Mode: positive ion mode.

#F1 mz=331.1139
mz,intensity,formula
123.044,100,C7H7O2+
161.061,32,C10H9O2+
147.042,29,
242.051,24,
173.058,19,
175.075,18,C11H11O2+
243.062,14,
213.092,12,C14H13O2+
219.075,12,
95.052,12,
162.067,12,
110.068,11,
255.063,11,
149.061,11,C9H9O2+
137.053,10,
124.044,10,
133.062,10,
148.037,10,
144.081,9,
205.083,9,
249.085,9,
267.062,8,
224.078,8,
91.055,8,C7H7+
93.037,8,
109.063,7,
157.063,7,
183.112,7,
231.079,7,C17H11O+
129.069,7,C10H9+
277.071,7,C14H13O6+ loss of C4H6
169.080,7,
105.071,6,C8H9+
117.071,6,C9H9+
119.053,6,
158.084,6,
Result: C18H19O6+; most likely C18H18O6 as [M+H]+. No structure assigned. Confidence 0.77. RT = 3.5 min

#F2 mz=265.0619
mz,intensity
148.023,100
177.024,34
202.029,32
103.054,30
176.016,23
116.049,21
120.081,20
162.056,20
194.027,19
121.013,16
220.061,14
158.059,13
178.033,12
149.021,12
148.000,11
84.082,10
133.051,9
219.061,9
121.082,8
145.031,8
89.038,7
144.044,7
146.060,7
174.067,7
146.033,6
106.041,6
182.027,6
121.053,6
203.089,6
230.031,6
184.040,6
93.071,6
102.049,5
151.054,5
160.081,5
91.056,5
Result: Low-mass fragments fit 103.054 C8H7+, 93.071 C7H9+. No confident formula. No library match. RT = 2.9 min

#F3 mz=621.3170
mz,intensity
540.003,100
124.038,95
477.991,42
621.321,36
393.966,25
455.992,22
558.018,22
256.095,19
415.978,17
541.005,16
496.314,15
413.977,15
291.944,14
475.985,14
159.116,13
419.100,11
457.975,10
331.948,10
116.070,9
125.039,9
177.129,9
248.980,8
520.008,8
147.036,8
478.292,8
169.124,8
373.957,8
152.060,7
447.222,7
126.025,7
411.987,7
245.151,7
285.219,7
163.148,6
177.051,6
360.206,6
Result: Low-mass fragments fit 163.148 C12H19+, 116.070 C5H10NO2+. No confident formula. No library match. RT = 5.1 min

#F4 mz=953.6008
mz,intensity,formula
495.300,100,
496.313,41,C23H46NO10+
497.309,11,
147.097,6,
235.152,5,
281.097,5,
115.110,5,
135.090,5,C6H12N2Na+
143.107,5,C8H15O2+
270.977,5,
148.931,5,
249.165,5,C19H21+
218.917,4,
247.143,4,
280.203,4,C18H27NNa+
226.943,4,
302.037,4,
481.296,4,
137.060,4,
293.184,4,
465.241,4,
264.188,4,
135.002,4,
203.160,3,
295.103,3,
382.981,3,
498.228,3,
86.098,3,
199.089,3,
211.063,3,
556.983,3,
Result: Tentative composition C52H86N2NaO12+. Confidence 0.52. RT = 9.7 min

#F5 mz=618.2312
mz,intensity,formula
148.006,100,C4H6NO3S+
540.009,82,
475.986,68,
502.254,65,
484.247,42,
477.992,40,
393.249,38,
395.259,31,
486.244,29,
455.984,29,
413.983,27,
393.977,27,
352.926,26,
414.815,24,
291.919,23,C5H3NNaO8S2+
Result: C26H45NNaO10S2+; most likely C26H45NO10S2 as [M+Na]+. No structure assigned. This scan alone may not settle the call. Confidence 0.71. RT = 13.4 min.
Chance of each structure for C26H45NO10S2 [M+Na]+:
3-Sulfocholyltaurine, CC(CCC(=O)NCCS(=O)(=O)O)C1CCC2C3C(O)CC4CC(OS(=O)(=O)O)CCC4(C)C3CC(O)C12C, p=17%
CC(CCC(=O)NCCS(=O)(=O)O)C1CCC2C3C(OS(=O)(=O)O)CC4CC(O)CCC4(C)C3CC(O)C12C, p=3%
other, p=80%

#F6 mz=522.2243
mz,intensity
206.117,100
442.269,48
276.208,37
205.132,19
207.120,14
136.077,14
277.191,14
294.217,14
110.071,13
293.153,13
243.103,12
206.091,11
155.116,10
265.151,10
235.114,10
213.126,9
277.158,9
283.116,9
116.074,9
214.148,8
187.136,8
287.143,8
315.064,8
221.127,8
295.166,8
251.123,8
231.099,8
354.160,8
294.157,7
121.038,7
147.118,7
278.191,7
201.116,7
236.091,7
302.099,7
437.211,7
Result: Losses from the precursor: SO3 to 442.269. Low-mass fragments fit 147.118 C11H15+, 136.077 C8H10NO+. No confident formula. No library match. RT = 3.4 min

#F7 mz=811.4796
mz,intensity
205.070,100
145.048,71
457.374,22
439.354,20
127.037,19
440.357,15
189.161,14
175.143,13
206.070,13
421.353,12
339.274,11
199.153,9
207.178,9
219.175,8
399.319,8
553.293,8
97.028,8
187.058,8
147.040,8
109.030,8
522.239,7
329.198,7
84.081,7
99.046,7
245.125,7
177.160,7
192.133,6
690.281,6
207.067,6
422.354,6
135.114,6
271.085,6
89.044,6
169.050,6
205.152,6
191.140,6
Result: Low-mass fragments fit 109.030 C6H5O2+, 84.081 C5H10N+. No confident formula. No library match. RT = 5.5 min

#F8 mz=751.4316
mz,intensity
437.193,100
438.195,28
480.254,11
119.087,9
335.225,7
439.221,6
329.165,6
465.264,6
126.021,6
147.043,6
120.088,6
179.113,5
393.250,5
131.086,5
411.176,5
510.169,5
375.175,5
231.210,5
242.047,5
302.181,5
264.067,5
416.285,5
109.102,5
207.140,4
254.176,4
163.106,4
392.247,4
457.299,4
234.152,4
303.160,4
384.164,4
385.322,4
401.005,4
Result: Low-mass fragments fit 131.086 C10H11+, 119.087 C9H11+. No confident formula. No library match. RT = 6.1 min

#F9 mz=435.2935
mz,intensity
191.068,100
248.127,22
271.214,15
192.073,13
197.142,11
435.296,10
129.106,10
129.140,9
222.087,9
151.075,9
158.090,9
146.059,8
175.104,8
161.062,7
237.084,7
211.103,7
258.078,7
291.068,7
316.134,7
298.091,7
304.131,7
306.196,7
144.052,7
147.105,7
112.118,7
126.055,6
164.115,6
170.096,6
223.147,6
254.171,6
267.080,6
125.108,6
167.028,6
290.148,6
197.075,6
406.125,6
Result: Low-mass fragments fit 129.140 C7H17N2+, 125.108 C7H13N2+. No confident formula. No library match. RT = 2.7 min

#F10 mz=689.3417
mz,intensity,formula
462.264,100,C29H36NO4+
337.249,42,C19H33N2O3+
192.068,22,C7H14NO3S+
463.270,21,
227.143,19,C16H19O+
319.240,15,
208.062,14,C10H10NO4+
338.247,14,C23H32NO+
126.022,8,C2H8NO3S+
462.215,7,
277.178,7,
146.062,7,C9H8NO+
174.052,6,
209.132,5,
653.345,5,
227.177,5,C12H23N2O2+
295.187,5,
653.317,5,
464.257,5,
229.157,4,C11H21N2O3+
213.167,3,
296.190,3,
399.095,3,
Result: Tentative composition C36H53N2O9S+. Confidence 0.53. RT = 5.6 min.
Chance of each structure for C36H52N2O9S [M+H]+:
CC(CCC(=O)NCCS(=O)(=O)O)C1CCC2C3C(O)CC4CC(OC(=O)CC5C(=O)Nc6ccccc65)CCC4(C)C3CC(O)C12C (in silico), p=16%
other, p=84%

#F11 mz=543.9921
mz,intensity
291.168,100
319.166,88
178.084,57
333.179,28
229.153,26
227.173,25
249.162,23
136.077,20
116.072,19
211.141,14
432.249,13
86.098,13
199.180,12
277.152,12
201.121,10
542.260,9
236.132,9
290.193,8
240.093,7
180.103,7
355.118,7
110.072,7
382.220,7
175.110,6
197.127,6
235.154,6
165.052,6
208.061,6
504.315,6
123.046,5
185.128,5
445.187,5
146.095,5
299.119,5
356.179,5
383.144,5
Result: Low-mass fragments fit 136.077 C8H10NO+, 116.072 C5H10NO2+. Possible markers: 136.077 (tyrosine immonium). No confident formula. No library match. RT = 4.1 min

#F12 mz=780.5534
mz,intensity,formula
184.073,100,C5H15NO4P+
471.339,27,
146.980,18,
331.223,17,
215.132,10,
472.351,9,
191.134,9,
185.076,8,
133.083,8,
213.107,6,
295.155,6,C16H23O5+
101.059,6,C5H9O2+
356.924,5,
137.052,5,
329.137,5,
413.272,5,
175.118,5,
240.240,5,
296.907,5,
184.042,4,
237.139,4,
377.254,4,
205.143,4,C10H21O4+
387.233,4,
575.491,4,
131.048,4,
142.937,4,
283.182,4,
517.264,4,
597.457,4,
615.420,4,
405.319,4,
597.504,4,
199.104,4,
599.504,4,
462.320,4,
Result: Likely the lipid PC 36:5 (C44H78NO8P, [M+H]+). This scan alone may not settle the call. Confidence 0.77. RT = 8.0 min

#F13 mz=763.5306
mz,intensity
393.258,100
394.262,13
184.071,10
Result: Tentative composition C42H76NaO10+. Confidence 0.56. RT = 6.3 min

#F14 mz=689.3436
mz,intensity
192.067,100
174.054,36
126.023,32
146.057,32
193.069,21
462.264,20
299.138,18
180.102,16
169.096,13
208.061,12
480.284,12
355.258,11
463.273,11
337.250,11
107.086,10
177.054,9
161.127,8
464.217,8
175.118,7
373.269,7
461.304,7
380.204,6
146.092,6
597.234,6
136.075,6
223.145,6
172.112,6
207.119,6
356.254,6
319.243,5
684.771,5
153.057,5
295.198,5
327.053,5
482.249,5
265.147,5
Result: Low-mass fragments fit 172.112 C12H14N+, 146.092 C5H12N3O2+, 107.086 C8H11+. No confident formula. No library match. RT = 5.1 min

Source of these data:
Source: Mus musculus
Instrument: maXis 4G
Extract: methanol-water (7:3)
Treatment: vehicle
Material: feces
Data set: Bile acids gavage experiment
Keywords: bile acids, mice
